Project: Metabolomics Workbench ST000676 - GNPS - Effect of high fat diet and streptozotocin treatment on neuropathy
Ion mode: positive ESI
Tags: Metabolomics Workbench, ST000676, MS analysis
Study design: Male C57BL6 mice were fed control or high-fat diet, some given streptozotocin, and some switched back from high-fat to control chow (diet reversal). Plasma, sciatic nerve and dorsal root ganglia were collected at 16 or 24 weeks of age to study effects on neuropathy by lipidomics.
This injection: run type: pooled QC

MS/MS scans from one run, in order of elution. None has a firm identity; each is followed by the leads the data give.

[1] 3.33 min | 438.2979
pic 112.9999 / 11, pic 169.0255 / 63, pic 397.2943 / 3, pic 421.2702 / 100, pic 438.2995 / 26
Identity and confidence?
Mass differences fit NH3 to 421.2702. Formula candidates: C21H45NO6P+ 0.68; C26H41NNaO3+ 0.17. Assuming C21H45NO6P+: fragments: 421.2702 C21H42O6P+, 169.0255 C4H10O5P+, 112.9999 CH6O4P+. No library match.

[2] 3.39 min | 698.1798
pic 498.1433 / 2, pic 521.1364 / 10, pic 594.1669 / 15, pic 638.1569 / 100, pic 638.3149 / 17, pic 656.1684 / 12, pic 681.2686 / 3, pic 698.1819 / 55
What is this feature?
Mass differences fit C2H2O to 656.1684, C2H4O2 to 638.1569. No formula scored well. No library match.

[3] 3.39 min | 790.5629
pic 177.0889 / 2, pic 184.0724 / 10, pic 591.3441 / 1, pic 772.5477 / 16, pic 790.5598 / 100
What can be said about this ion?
Tentative composition C42H81NO10P+. A better scan would help confirm this. (p = 0.55).
Annotated peaks: 184.0724: C5H15NO4P+; 772.5477: C42H79NO9P+ (loss of H2O); 790.5598: precursor

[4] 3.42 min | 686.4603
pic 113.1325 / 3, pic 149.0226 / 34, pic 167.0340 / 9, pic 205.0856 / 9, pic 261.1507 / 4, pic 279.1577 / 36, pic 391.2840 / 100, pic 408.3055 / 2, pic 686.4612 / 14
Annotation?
Formula candidates: C33H69NO11P+ 0.15; C38H65NNaO8+ 0.10. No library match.

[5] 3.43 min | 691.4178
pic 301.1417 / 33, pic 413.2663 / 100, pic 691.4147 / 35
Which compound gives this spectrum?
The ion is C40H60NaO8+. A better scan would help confirm this. (p = 0.93)

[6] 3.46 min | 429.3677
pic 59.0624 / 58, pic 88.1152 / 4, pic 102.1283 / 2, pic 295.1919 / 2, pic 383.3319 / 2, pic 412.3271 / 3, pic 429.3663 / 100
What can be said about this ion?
Tentative composition C24H49N2O4+. Another ion of the same compound would help confirm this.

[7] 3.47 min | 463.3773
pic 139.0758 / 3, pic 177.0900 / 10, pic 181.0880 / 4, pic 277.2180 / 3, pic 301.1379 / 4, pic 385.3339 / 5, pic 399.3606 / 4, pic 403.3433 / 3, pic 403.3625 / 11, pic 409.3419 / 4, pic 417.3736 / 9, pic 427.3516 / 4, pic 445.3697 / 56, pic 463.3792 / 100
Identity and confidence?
Tentative composition C29H51O4+. A better scan would help confirm this. (p = 0.73).
Ranked candidates for C29H50O4 [M+H]+: CC(=O)C12OC(C)(CCCC(C)CCCC(C)CCCC(C)C)CCC1(O)C(=O)C(C)=C2C, p=0.08; Alpha-Tocospiro A, CC(=O)C1(O)C(C)=C(C)C(=O)C12CCC(C)(CCCC(C)CCCC(C)CCCC(C)C)O2, p=0.05; CC1=C(C)C(=O)C2(CCC(C)(O)CCCC(C)CCCC(C)CCCC(C)C)OC2(C)C1=O, p=0.03; something else, p=0.84
Annotated peaks: 139.0758: C8H11O2+; 177.0900: C11H13O2+; 399.3606: C28H47O+ (loss of CH2O2 + H2O); 417.3736: C28H49O2+ (loss of CH2O2); 445.3697: C29H49O3+ (loss of H2O); 463.3792: precursor

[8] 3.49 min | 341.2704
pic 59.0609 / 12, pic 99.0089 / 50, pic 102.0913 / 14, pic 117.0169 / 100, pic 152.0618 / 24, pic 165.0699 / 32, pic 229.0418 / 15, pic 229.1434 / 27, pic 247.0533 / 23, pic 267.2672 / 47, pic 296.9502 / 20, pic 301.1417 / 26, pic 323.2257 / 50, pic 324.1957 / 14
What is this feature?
The ion is C20H37O4+. A better scan would help confirm this.

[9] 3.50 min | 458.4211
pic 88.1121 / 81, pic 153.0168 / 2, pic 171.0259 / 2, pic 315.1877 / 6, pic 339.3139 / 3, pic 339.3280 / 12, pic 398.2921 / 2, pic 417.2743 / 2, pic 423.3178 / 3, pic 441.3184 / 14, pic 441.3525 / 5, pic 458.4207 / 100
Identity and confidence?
Low-mass fragments fit 88.1121 C5H14N+. Formula candidates: C27H56NO4+ 0.14. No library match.

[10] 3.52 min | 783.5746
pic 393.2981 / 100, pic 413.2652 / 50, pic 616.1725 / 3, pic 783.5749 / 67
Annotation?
C46H80NaO8+; most likely C46H80O8 as [M+Na]+. No structure assigned. (p = 0.83).
Annotated peaks: 413.2652: C24H38NaO4+; 783.5749: precursor

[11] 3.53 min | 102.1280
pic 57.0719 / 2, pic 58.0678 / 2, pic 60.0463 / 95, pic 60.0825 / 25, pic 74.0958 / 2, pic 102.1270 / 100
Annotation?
Tentative composition C6H16N+.

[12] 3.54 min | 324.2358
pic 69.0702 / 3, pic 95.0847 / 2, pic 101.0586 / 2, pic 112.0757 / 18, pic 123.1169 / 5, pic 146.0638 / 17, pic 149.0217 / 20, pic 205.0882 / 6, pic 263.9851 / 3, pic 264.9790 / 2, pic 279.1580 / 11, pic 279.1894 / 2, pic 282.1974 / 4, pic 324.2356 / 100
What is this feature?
Low-mass fragments fit 123.1169 C9H15+, 95.0847 C7H11+, 69.0702 C5H9+. No formula scored well. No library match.

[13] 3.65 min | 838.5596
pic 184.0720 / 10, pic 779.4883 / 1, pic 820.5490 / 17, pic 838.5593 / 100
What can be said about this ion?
Likely the lipid PC 38:6;O2 (C46H80NO10P, [M+H]+). (p = 0.82).
Annotated peaks: 184.0720: C5H15NO4P+; 820.5490: C46H79NO9P+ (loss of H2O); 838.5593: precursor

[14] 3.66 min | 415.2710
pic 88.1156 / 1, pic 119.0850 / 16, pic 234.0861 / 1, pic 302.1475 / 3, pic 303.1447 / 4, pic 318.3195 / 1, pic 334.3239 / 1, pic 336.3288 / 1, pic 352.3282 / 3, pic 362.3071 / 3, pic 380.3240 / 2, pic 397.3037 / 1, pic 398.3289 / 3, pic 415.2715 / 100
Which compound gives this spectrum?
Tentatively Ascorbyl palmitate, CCCCCCCCCCCCCCCC(=O)OCC(O)C1OC(=O)C(=O)C1O or a related isomer (C22H38O7, [M+H]+). (p = 0.59).
Ranked candidates for C22H38O7 [M+H]+: Ascorbyl palmitate, CCCCCCCCCCCCCCCC(=O)OCC(O)C1OC(=O)C(=O)C1O, p=0.47; something else, p=0.53
Annotated peaks: 119.0850: C9H11+; 303.1447: C14H23O7+; 415.2715: precursor

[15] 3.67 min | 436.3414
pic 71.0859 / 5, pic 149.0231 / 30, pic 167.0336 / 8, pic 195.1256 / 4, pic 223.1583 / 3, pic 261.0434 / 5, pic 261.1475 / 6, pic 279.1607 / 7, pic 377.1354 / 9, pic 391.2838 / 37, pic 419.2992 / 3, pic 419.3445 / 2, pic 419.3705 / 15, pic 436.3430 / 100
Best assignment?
Tentative composition C26H46NO4+. A better scan would help confirm this. (p = 0.80).
Ranked candidates for C26H42O4 [M+NH4]+: Diisononyl phthalate, CC(C)CCCCCCOC(=O)c1ccccc1C(=O)OCCCCCCC(C)C, p=0.28; Dinonyl phthalate, CCCCCCCCCOC(=O)c1ccccc1C(=O)OCCCCCCCCC, p=0.07; 2-octadecoxycarbonylbenzoic acid, CCCCCCCCCCCCCCCCCCOC(=O)c1ccccc1C(=O)O, p=0.07; Octyl decyl phthalate, CCCCCCCCCCOC(=O)c1ccccc1C(=O)OCCCCCCCC, p=0.05; something else, p=0.53
Annotated peaks: 71.0859: C5H11+; 149.0231: C8H5O3+; 167.0336: C8H7O4+; 195.1256: C11H17NO2+•; 391.2838: C24H39O4+ (loss of C2H7N); 436.3430: precursor

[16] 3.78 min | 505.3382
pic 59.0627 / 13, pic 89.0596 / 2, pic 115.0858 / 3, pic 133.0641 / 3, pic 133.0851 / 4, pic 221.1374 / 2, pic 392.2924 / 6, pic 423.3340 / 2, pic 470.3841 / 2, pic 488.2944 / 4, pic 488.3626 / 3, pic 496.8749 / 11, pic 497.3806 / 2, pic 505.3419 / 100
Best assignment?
Low-mass fragments fit 115.0858 C5H11N2O+, 89.0596 C4H9O2+. No formula scored well. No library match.

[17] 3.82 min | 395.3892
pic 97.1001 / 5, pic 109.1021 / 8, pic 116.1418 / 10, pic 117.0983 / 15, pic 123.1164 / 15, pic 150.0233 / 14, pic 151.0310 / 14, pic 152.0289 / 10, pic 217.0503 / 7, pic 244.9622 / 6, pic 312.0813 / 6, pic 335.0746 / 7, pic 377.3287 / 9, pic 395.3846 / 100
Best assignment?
Low-mass fragments fit 123.1164 C9H15+, 97.1001 C7H13+. No formula scored well. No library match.

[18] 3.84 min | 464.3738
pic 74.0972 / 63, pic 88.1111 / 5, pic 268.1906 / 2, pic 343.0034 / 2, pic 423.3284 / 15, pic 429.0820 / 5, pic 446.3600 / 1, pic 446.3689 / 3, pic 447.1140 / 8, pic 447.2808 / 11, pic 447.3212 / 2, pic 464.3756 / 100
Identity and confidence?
Tentative composition C28H50NO4+. A better scan would help confirm this. (p = 0.73).
Annotated peaks: 74.0972: C4H12N+; 88.1111: C5H14N+; 464.3756: precursor

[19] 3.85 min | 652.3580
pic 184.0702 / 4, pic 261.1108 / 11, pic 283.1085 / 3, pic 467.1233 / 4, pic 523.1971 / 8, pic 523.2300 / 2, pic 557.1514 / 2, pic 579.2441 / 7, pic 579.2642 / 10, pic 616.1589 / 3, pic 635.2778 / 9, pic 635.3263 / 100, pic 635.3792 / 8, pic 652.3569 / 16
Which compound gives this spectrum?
Tentative composition C34H56NO7P2+. (p = 0.57).
Annotated peaks: 523.1971: C26H37O7P2+; 579.2642: C30H45O7P2+ (loss of C4H11N); 635.3263: C34H53O7P2+ (loss of NH3); 652.3569: precursor

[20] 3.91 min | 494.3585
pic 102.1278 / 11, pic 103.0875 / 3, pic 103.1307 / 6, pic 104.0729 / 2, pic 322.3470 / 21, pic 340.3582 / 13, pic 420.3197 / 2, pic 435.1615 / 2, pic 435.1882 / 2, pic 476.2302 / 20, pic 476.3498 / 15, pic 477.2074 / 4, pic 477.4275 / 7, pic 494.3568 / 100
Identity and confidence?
Likely the lipid LPE O-20:1 (C25H52NO6P, [M+H]+). (p = 0.86).
Annotated peaks: 102.1278: C6H16N+; 322.3470: C22H44N+; 340.3582: C22H46NO+; 476.3498: C25H51NO5P+ (loss of H2O); 494.3568: precursor

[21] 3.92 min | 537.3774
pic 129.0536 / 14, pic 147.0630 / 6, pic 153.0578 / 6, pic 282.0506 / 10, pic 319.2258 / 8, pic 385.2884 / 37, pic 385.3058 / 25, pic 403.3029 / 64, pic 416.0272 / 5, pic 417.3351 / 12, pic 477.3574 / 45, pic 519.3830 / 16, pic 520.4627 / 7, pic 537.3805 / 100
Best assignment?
Mass differences fit C2H4O2 to 477.3574. No formula scored well. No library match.

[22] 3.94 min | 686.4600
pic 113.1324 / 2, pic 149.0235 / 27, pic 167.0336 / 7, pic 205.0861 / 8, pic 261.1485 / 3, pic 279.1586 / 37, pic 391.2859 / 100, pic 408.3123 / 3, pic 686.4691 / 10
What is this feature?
Tentative composition C40H64NO8+. Another ion of the same compound would help confirm this. (p = 0.83).
Annotated peaks: 149.0235: C8H5O3+; 167.0336: C8H7O4+; 205.0861: C12H13O3+; 279.1586: C16H23O4+; 686.4691: precursor

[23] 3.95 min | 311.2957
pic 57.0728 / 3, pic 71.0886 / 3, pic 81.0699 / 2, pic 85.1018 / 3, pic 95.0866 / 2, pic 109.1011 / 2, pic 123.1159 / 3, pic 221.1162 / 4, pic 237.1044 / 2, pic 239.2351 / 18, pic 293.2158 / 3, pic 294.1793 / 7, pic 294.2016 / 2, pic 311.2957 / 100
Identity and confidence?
The ion is C20H39O2+. A better scan would help confirm this.

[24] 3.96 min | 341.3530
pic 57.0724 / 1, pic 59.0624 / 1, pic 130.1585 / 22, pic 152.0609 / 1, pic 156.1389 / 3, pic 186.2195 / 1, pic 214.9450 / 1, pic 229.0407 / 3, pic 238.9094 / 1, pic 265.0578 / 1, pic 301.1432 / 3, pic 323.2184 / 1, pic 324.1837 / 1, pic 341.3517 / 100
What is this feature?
Tentatively 1,1-dibutyl-3-dodecylurea, CCCCCCCCCCCCNC(=O)N(CCCC)CCCC or a related isomer (C21H44N2O, [M+H]+). Likely class: Organic carbonic acids and derivatives. A better scan would help confirm this. (p = 0.55).
Ranked candidates for C21H44N2O [M+H]+: 1,1-dibutyl-3-dodecylurea, CCCCCCCCCCCCNC(=O)N(CCCC)CCCC, p=0.55; something else, p=0.45
Annotated peaks: 130.1585: C8H20N+; 156.1389: C9H18NO+; 341.3517: precursor

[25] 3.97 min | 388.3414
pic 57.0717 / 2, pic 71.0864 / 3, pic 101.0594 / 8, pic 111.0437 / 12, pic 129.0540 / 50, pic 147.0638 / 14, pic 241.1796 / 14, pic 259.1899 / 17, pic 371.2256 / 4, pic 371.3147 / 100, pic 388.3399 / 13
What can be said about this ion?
[M+NH4]+ of C22H42O4, probably Di(2-ethylhexyl) adipate, CCCCC(CC)COC(=O)CCCCC(=O)OCC(CC)CCCC. Likely class: Fatty Acyls. (p = 0.85).
Ranked candidates for C22H42O4 [M+NH4]+: Di(2-ethylhexyl) adipate, CCCCC(CC)COC(=O)CCCCC(=O)OCC(CC)CCCC, p=0.85; Dioctyl adipate, CCCCCCCCOC(=O)CCCCC(=O)OCCCCCCCC, p=0.07; something else, p=0.08
Annotated peaks: 101.0594: C5H9O2+; 111.0437: C6H7O2+; 129.0540: C6H9O3+; 259.1899: C14H27O4+ from *OC(=O)CCCCC(=O)OCC(CC)CCCC; 371.3147: C22H43O4+ (loss of NH3); 388.3399: precursor

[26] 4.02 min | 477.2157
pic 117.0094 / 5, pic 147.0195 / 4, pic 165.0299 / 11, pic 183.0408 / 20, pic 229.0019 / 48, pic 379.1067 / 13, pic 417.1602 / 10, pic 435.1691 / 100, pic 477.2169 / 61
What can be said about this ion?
Tentative composition C22H39O7P2+. Likely class: Benzene and substituted derivatives. (p = 0.74).
Annotated peaks: 229.0019: C5H11O6P2+; 379.1067: C15H25O7P2+ (loss of C7H14); 417.1602: C19H31O6P2+ (loss of C3H8O); 435.1691: C19H33O7P2+ (loss of C3H6); 477.2169: precursor

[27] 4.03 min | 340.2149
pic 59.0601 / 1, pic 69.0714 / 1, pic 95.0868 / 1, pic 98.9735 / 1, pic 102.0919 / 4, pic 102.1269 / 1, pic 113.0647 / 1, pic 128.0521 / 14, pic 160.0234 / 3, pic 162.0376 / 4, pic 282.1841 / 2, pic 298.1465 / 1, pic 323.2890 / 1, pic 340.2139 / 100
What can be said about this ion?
Low-mass fragments fit 102.0919 C5H12NO+, 59.0601 C2H7N2+. No formula scored well. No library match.

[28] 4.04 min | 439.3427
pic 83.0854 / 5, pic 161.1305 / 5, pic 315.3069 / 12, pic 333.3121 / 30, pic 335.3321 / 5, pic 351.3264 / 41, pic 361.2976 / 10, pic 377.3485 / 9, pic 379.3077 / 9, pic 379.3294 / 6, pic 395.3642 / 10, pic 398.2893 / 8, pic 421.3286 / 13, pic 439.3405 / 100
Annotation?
Tentative composition C26H47O5+.

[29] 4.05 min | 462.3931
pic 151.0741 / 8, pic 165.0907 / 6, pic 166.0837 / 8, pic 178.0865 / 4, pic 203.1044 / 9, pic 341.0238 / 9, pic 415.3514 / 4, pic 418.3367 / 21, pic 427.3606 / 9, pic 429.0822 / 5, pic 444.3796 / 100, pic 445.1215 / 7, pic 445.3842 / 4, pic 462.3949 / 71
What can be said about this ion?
Mass differences fit H2O to 444.3796. Formula candidates: C24H52N3O5+ 0.27. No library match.
